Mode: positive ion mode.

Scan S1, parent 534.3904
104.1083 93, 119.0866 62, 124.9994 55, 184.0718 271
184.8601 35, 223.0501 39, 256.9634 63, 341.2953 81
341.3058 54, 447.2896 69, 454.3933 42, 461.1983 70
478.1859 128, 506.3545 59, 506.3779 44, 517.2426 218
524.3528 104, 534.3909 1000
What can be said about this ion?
Best ion formula, uncertain: C28H57NO6P+. Eluted at 2.4 min.

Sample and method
Study design: Plasma metabolomics of high and low capacity running rats fed ad libitum or calorie restricted (40%) for one year. Animals were sampled fed or fasted. The aim is to link caloric restriction effects to intrinsic oxidative capacity.
Method: reversed phase LC-QTOF
Run type: pooled QC
Project: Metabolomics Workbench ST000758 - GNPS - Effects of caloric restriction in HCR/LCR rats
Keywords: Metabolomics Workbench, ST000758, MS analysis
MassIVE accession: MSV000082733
